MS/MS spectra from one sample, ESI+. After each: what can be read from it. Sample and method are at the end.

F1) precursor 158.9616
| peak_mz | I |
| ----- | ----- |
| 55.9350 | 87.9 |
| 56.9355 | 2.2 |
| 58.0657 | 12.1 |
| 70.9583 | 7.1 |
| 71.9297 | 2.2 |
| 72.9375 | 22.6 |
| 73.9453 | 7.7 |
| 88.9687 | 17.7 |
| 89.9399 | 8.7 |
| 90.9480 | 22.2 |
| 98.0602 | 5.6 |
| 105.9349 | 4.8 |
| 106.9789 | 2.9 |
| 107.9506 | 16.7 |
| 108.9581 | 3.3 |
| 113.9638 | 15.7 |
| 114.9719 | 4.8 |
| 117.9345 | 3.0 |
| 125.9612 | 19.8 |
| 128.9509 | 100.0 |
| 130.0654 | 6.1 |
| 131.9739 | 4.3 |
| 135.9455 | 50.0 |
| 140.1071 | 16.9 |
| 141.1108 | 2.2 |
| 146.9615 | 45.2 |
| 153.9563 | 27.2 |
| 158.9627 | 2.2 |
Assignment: Likely inorganic or metal-containing ion. Confidence 0.80. It comes off at 1.1 min.

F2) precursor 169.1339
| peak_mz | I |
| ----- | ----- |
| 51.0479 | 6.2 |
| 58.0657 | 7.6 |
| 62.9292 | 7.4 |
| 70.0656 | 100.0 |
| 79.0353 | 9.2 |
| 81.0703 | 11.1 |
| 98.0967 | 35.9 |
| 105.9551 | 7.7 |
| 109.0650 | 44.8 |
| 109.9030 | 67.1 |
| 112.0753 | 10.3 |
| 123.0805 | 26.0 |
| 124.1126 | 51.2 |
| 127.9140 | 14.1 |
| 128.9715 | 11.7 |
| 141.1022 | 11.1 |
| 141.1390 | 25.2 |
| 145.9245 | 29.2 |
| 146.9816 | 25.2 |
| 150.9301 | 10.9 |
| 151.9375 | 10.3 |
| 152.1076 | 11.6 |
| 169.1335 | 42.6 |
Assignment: Ion formula C9H17N2O+; adduct and structure open. Likely class: Carboxylic acids and derivatives. This scan alone may not settle the call. Confidence 0.98. It comes off at 1.4 min.
Assigned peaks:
58.0657: C3H8N+
70.0656: C4H8N+
81.0703: C6H9+
98.0967: C6H12N+
109.0650: C7H9O+
112.0753: C6H10NO+
123.0805: C8H11O+
124.1126: C8H14N+
141.1022: C7H13N2O+
141.1390: C8H17N2+
152.1076: C9H14NO+
169.1335: C9H17N2O+ precursor

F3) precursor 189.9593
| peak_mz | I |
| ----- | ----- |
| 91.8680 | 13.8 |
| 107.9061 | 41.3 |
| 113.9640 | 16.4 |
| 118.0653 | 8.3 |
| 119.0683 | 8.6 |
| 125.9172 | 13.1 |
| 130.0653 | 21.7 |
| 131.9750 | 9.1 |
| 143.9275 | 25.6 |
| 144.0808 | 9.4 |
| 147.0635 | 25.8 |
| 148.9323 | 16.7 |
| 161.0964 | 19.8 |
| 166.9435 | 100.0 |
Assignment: Likely inorganic or metal-containing ion. Confidence 0.80. It comes off at 0.9 min.

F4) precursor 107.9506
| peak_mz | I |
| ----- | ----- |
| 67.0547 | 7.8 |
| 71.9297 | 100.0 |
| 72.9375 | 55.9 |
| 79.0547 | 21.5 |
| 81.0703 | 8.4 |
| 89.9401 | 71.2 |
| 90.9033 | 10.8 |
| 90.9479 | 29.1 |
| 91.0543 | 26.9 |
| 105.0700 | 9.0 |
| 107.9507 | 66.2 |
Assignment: Likely iron adduct ion: FeH4O3+. Confidence 0.97. It comes off at 0.9 min.

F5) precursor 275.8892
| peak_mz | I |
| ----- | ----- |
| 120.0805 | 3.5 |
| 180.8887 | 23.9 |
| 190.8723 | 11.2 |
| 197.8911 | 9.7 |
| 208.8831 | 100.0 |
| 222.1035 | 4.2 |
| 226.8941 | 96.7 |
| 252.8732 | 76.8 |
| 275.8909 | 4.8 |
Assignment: Likely inorganic or metal-containing ion. Confidence 0.80. It comes off at 1.1 min.

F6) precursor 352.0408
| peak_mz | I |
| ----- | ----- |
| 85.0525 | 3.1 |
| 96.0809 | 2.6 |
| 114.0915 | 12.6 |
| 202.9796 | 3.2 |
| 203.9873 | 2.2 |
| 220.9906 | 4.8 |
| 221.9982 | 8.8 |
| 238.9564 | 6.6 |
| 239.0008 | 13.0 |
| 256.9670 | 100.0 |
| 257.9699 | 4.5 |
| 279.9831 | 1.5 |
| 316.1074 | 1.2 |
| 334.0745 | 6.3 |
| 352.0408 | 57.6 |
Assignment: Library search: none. Tentative formulas, best first: C9H16NNaO10P+ (score 0.28, explains 85%). Fragments with one fitting formula: 114.0915 C6H12NO+. It comes off at 1.0 min.

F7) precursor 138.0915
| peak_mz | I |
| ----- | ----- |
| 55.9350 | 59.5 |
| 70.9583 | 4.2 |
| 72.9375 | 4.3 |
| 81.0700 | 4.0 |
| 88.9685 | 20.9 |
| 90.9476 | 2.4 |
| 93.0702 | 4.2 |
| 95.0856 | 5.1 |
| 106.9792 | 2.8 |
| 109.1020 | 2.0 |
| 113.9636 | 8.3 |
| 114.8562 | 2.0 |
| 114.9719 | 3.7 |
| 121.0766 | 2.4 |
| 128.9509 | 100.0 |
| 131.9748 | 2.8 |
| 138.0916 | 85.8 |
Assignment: Likely inorganic or metal-containing ion. Confidence 0.80. It comes off at 1.4 min.

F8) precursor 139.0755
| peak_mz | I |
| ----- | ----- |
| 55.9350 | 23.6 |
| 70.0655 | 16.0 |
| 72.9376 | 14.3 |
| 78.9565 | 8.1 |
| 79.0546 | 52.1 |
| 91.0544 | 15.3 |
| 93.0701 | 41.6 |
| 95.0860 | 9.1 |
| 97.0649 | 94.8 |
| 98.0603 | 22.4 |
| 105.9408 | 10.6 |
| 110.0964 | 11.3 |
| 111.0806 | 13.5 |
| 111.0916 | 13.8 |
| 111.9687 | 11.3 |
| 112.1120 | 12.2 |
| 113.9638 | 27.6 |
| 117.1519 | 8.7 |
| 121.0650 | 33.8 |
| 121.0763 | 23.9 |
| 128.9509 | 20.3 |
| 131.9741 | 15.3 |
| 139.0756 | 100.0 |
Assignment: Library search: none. Formula: undetermined. Losses from the precursor: H2O to 121.0650, C2H2O to 97.0649, CH2O2 to 93.0701, C2H4O2 to 79.0546. Fragments with one fitting formula: 121.0650 C8H9O+, 111.0806 C7H11O+, 98.0603 C5H8NO+, 97.0649 C6H9O+, 95.0860 C7H11+, 93.0701 C7H9+, 91.0544 C7H7+, 79.0546 C6H7+, 70.0655 C4H8N+. Possible markers: 91.0544 (benzyl or tropylium), 70.0655 (proline immonium). It comes off at 1.0 min.

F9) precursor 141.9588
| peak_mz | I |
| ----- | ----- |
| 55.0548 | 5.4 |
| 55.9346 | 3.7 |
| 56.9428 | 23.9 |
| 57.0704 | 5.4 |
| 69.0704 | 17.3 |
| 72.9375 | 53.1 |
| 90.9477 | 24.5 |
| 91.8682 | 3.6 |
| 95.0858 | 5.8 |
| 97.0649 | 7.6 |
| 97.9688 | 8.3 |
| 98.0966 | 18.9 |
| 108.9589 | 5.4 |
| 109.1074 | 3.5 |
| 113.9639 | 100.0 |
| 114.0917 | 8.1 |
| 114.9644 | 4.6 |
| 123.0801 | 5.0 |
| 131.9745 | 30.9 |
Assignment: Likely inorganic or metal-containing ion. Confidence 0.80. It comes off at 1.4 min.

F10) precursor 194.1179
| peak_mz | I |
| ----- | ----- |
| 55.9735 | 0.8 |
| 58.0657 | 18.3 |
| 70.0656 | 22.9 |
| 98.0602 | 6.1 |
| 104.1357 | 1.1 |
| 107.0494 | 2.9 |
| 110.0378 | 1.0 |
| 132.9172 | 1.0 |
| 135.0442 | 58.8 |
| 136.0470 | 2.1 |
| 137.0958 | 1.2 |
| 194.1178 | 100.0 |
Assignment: Tentatively (4-carboxyphenyl)methyl-trimethylazanium, C[N+](C)(C)Cc1ccc(C(=O)O)cc1 (C11H16NO2, [M]+). Confidence 0.55. It comes off at 1.1 min.
Assigned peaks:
58.0657: C3H8N+
70.0656: C4H8N+
98.0602: C5H8NO+
107.0494: C7H7O+
135.0442: C8H7O2+
194.1178: C11H16NO2+ precursor
Ranked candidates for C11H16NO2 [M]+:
0.55 (4-carboxyphenyl)methyl-trimethylazanium, C[N+](C)(C)Cc1ccc(C(=O)O)cc1
0.06 (3-carboxyphenyl)methyl-trimethylazanium, C[N+](C)(C)Cc1cccc(C(=O)O)c1
0.39 not listed

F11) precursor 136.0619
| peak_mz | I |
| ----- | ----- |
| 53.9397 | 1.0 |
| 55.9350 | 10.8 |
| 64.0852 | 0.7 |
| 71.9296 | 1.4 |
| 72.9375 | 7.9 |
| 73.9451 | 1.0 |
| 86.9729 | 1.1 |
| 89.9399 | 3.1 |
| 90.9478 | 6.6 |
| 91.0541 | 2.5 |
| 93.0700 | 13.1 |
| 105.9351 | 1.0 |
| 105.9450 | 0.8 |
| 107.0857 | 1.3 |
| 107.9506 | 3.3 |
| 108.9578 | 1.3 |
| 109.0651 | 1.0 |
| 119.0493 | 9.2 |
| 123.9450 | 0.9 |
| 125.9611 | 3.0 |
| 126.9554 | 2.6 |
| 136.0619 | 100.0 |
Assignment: Tentative composition C5H6N5+. It comes off at 0.9 min.

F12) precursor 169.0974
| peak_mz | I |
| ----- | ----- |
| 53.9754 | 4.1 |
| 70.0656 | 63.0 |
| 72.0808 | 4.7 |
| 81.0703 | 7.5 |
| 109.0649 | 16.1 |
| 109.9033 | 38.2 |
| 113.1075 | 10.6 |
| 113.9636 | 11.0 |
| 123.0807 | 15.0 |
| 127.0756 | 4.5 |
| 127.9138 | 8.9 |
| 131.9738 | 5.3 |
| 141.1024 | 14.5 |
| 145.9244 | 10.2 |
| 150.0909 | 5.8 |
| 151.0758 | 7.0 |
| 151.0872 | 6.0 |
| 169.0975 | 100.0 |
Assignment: Tentatively Cyclo(-Ala-Pro), CC1N=C(O)C2CCCN2C1=O or a related isomer (C8H12N2O2, [M+H]+). Likely class: Carboxylic acids and derivatives. Confidence 0.52. It comes off at 1.0 min.
Assigned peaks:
70.0656: C4H8N+
72.0808: C4H10N+
81.0703: C6H9+
109.0649: C7H9O+
113.1075: C6H13N2+
127.0756: C7H11O2+
141.1024: C7H13N2O+
151.0872: C8H11N2O+
169.0975: C8H13N2O2+ precursor
Ranked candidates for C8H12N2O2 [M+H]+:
0.43 Cyclo(-Ala-Pro), CC1N=C(O)C2CCCN2C1=O
0.57 not listed

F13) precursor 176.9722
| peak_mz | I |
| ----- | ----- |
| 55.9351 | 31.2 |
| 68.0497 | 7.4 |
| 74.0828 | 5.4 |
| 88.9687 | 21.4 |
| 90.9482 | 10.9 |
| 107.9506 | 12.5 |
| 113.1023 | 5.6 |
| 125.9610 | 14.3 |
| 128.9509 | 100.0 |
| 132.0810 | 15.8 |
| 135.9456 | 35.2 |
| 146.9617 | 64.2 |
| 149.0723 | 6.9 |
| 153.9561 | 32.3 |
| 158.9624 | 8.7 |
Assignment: Likely inorganic or metal-containing ion. Confidence 0.80. It comes off at 1.2 min.

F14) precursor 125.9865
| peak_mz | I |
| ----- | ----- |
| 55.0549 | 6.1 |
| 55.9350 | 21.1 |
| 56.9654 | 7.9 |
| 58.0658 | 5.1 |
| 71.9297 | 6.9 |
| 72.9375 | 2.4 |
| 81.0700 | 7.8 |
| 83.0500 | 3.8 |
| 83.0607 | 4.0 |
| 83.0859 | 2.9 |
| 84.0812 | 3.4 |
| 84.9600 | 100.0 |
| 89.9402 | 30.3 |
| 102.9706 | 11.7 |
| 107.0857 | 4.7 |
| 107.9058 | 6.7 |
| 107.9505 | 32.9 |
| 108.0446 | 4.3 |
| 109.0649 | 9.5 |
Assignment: Likely inorganic or metal-containing ion. Confidence 0.80. It comes off at 1.1 min.

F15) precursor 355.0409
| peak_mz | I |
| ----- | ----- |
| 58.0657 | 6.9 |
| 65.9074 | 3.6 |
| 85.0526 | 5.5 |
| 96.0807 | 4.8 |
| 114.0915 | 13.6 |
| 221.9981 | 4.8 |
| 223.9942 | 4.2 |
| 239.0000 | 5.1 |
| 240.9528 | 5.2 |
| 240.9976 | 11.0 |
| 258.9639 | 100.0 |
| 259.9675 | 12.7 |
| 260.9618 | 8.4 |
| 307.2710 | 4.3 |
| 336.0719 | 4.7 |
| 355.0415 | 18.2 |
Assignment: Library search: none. Tentative formulas, best first: C10H13N4NaO7P+ (score 0.35, explains 70%). Fragments with one fitting formula: 114.0915 C6H12NO+, 58.0657 C3H8N+. It comes off at 1.0 min.

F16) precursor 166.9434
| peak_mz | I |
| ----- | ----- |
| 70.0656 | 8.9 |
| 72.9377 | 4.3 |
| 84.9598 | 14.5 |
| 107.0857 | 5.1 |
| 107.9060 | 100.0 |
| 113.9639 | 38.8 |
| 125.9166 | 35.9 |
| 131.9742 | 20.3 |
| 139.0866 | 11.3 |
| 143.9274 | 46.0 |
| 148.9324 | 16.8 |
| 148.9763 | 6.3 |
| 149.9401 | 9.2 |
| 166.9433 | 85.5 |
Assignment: Likely inorganic or metal-containing ion. Confidence 0.80. It comes off at 1.1 min.

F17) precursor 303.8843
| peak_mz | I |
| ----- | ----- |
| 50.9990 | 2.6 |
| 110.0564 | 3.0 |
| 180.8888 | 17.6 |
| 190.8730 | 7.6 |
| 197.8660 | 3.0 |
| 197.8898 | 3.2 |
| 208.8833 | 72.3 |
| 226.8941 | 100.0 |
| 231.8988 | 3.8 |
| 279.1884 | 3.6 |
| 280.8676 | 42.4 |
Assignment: Likely inorganic or metal-containing ion. Confidence 0.80. It comes off at 1.2 min.

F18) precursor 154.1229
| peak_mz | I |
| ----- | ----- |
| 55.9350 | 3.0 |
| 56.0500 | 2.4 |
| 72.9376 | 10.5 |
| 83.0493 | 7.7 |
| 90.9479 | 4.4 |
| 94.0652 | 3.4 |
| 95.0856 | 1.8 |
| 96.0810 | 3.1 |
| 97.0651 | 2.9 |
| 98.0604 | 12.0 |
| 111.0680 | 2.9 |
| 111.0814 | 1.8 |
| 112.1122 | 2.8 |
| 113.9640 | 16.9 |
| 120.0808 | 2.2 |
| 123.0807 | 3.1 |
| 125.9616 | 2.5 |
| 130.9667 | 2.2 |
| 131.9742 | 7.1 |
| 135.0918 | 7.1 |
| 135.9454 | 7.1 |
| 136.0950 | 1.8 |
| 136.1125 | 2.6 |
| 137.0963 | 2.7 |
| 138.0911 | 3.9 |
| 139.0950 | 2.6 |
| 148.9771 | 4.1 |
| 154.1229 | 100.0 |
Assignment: Tentative composition C9H16NO+. It comes off at 1.2 min.

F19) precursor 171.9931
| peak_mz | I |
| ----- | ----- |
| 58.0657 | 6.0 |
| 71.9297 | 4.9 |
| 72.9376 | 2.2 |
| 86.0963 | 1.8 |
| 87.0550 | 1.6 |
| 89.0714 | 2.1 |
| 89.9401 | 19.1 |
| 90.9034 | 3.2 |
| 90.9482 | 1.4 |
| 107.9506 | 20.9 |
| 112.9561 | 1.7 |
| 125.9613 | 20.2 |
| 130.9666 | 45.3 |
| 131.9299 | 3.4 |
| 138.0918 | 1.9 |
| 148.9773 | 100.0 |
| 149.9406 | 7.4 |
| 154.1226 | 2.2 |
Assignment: Likely inorganic or metal-containing ion. Confidence 0.80. It comes off at 1.3 min.

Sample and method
Source: Pseudomonas psychrophila
Acquired on: Q Exactive
Study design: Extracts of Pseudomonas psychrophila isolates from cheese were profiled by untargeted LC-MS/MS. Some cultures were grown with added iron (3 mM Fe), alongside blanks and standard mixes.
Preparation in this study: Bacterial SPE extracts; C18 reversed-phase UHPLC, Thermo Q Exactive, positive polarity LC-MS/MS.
Method: C18 RP, positive, Q Exactive
Dose: 3 mM
Treatment: 3 mM iron added
Data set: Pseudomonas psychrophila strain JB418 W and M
